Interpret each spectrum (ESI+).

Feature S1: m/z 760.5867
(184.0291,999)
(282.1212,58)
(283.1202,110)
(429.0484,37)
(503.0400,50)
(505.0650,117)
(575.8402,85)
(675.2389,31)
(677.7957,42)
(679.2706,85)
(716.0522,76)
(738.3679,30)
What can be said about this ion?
Best ion formula, uncertain: C42H83NO8P+. Class: Glycerophospholipids. Estimated probability 0.88. Observed at 1.0 min.
Assigned peaks: 184.0291 C8H9O3P+•

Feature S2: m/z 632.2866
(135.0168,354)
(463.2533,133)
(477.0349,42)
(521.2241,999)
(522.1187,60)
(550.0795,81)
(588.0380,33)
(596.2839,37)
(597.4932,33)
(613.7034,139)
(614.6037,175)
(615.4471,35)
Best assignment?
Ranked ion formulas (unconfirmed): C31H47NNaO9S+ (score 0.15, explains 48%). Observed at 2.9 min.

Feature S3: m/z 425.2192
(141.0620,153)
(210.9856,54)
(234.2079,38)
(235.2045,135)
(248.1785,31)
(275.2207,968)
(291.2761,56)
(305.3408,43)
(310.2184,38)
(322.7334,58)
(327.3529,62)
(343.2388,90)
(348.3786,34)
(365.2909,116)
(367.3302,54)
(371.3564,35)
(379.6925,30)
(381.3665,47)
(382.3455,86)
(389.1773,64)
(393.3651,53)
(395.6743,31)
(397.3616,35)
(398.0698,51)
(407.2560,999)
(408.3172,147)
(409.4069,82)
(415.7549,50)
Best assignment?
Composition C23H29N4O4+; not identified further. A better scan would help confirm this. Some main peaks are unassigned, so the spectrum may be mixed. Observed at 2.9 min.

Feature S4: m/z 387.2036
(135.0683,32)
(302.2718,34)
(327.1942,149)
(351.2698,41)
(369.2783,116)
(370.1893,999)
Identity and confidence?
Composition C20H27N4O4+; not identified further. A better scan would help confirm this. Some main peaks are unassigned, so the spectrum may be mixed. Observed at 3.0 min.

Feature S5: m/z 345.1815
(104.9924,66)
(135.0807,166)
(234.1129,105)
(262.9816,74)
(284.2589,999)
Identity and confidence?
Best ion formula, uncertain: C19H25N2O4+. Another ion of the same compound would help confirm this. Some main peaks are unassigned, so the spectrum may be mixed. Observed at 3.1 min.

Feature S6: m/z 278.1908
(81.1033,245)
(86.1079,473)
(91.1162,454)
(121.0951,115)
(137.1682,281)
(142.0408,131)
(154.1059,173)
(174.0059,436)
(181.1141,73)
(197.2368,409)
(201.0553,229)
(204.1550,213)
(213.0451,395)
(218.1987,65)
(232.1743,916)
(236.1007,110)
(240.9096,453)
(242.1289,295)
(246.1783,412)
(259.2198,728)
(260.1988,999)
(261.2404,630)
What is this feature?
Composition C20H24N+; not identified further. A better scan would help confirm this. Some main peaks are unassigned, so the spectrum may be mixed. Observed at 3.2 min.

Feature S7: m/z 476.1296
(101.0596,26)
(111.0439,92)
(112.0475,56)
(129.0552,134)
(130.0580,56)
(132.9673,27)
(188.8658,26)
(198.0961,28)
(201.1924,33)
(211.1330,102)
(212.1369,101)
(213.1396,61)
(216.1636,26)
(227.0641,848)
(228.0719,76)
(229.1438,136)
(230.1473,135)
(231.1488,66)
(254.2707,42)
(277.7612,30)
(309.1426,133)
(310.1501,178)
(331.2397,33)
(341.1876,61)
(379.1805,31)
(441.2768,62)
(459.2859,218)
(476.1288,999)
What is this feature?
Low-mass fragments fit 129.0552 C6H9O3+, 111.0439 C6H7O2+. Observed at 4.8 min.

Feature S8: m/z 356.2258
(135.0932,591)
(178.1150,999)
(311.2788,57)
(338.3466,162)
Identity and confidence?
Best ion formula, uncertain: C19H34NO3S+. A better scan would help confirm this. Some main peaks are unassigned, so the spectrum may be mixed. Observed at 5.6 min.

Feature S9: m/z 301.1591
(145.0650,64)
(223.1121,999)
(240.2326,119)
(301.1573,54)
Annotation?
Best ion formula, uncertain: C22H21O+. Estimated probability 0.60. Observed at 6.5 min.
Assigned peaks: 145.0650 C10H9O+ (C12H12 lost); 223.1121 C16H15O+ (C6H6 lost); 301.1573 C22H21O+ precursor

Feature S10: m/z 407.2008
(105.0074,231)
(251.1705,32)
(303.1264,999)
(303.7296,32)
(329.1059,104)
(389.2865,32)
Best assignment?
Composition C29H27O2+; not identified further. A better scan would help confirm this. Some main peaks are unassigned, so the spectrum may be mixed. Observed at 6.7 min.

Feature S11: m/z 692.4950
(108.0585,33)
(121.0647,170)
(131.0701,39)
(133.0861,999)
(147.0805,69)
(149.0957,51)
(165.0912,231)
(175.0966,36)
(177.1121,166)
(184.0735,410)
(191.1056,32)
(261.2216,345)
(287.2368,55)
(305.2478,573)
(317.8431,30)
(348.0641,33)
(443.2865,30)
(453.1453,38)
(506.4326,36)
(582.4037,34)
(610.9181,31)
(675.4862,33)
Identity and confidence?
Low-mass fragments fit 133.0861 C6H13O3+, 121.0647 C8H9O+. Commonly read as 133.0861 (polyethylene glycol unit), though other structures fit. Observed at 7.0 min.

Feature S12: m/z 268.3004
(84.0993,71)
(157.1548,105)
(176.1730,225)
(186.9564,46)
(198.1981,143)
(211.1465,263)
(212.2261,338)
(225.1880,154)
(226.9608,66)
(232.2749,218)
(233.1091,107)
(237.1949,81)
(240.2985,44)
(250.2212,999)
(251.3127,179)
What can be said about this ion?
Best ion formula, uncertain: C18H38N+. Another ion of the same compound would help confirm this. Some main peaks are unassigned, so the spectrum may be mixed. Observed at 9.2 min.

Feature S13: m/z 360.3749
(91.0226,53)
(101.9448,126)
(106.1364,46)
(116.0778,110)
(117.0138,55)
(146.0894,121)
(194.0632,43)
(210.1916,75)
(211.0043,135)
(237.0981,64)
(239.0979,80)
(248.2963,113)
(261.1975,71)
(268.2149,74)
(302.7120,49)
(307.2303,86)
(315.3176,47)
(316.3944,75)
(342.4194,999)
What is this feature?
Best ion formula, uncertain: C22H48NO2+. What was isolated is the M+2 isotope of that ion. Observed at 12.6 min.

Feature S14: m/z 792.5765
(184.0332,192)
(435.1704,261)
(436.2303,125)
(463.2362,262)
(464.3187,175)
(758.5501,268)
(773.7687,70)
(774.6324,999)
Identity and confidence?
Best ion formula, uncertain: C42H83NO10P+. Observed at 14.2 min.

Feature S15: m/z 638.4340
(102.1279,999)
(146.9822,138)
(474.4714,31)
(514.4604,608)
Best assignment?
Low-mass fragments fit 102.1279 C6H16N+. Ranked ion formulas (unconfirmed): C34H66NNaO4PS+ (score 0.10, explains 93%). Observed at 16.2 min.

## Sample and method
Sample origin: Homo sapiens
Instrument: LTQ Orbitrap Velos
Time: 48 h
Strain: HEK293T
Treatment: viral protein orf9b plasmid
Material: cells
Dataset: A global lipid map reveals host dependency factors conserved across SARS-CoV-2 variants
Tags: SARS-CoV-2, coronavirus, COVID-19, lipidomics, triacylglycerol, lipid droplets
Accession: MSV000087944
